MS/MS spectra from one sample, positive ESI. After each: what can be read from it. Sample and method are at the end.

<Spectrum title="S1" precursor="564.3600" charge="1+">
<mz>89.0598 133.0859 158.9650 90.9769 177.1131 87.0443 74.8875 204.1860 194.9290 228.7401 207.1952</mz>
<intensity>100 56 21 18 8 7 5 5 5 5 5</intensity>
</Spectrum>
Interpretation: Low-mass fragments fit 89.0598 C4H9O2+, 87.0443 C4H7O2+. No confident formula. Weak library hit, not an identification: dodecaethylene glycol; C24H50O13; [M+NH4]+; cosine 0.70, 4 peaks. Observed at 466 s.

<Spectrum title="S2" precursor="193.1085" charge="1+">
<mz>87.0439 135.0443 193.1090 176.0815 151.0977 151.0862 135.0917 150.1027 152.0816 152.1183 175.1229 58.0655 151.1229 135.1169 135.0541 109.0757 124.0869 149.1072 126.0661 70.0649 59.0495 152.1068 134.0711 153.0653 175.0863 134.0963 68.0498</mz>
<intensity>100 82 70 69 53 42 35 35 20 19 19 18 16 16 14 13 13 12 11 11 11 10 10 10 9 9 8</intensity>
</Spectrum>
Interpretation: Best ion formula, uncertain: C9H13N4O+. Another ion of the same compound would help confirm this. Observed at 480 s.
Fragment ions: 58.0655: C3H8N+ | 59.0495: C3H7O+ | 68.0498: C4H6N+ | 70.0649: C4H8N+ | 109.0757: C6H9N2+ | 124.0869: C6H10N3+ | 126.0661: C5H8N3O+ | 134.0711: C7H8N3+ | 135.0917: C8H11N2+ | 150.1027: C8H12N3+ | 151.0862: C8H11N2O+ | 151.0977: C7H11N4+ | 152.0816: C7H10N3O+ | 176.0815: C9H10N3O+ | 193.1090: precursor

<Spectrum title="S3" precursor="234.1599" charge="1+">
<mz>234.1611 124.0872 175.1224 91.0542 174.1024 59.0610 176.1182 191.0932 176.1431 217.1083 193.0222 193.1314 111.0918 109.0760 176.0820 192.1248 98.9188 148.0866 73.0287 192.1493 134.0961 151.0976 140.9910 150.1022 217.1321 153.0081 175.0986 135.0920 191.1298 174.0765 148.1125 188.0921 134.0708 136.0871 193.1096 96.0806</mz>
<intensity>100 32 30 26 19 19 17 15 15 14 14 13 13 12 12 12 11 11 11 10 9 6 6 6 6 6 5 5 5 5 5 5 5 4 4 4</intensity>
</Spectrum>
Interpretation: Best ion formula, uncertain: C13H20N3O+. Another ion of the same compound would help confirm this. Observed at 492 s.
Fragment ions: 59.0610: C2H7N2+ | 91.0542: C7H7+ | 96.0806: C6H10N+ | 109.0760: C6H9N2+ | 111.0918: C6H11N2+ | 124.0872: C6H10N3+ | 134.0708: C7H8N3+ | 134.0961: C9H12N+ | 135.0920: C8H11N2+ | 136.0871: C7H10N3+ | 148.0866: C8H10N3+ | 148.1125: C10H14N+ | 150.1022: C8H12N3+ | 174.1024: C10H12N3+ | 175.0986: C11H13NO+• | 175.1224: C11H15N2+ | 176.0820: C9H10N3O+ | 176.1182: C10H14N3+ | 176.1431: C12H18N+ | 191.1298: C12H17NO+• | 192.1248: C11H16N2O+• | 192.1493: C11H18N3+ | 234.1611: precursor

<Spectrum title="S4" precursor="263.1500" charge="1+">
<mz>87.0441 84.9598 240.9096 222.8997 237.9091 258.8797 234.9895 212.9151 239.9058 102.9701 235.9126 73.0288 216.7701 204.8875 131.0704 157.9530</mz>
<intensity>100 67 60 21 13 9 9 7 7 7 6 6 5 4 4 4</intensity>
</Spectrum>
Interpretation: Low-mass fragments fit 87.0441 C4H7O2+, 73.0288 C3H5O2+. No confident formula. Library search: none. Observed at 523 s.

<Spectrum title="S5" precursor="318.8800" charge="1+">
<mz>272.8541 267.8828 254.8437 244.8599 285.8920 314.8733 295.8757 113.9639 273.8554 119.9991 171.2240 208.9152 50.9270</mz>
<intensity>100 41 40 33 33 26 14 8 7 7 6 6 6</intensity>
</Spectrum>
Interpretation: Likely inorganic or metal-containing ion. Observed at 567 s.

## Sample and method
Source given for the study: environmental samples
Mass spectrometer: Q Exactive
Preparation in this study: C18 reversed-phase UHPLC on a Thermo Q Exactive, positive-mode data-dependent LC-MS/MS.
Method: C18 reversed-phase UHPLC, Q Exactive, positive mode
Data set: EMP 500 Metabolomics
Tags: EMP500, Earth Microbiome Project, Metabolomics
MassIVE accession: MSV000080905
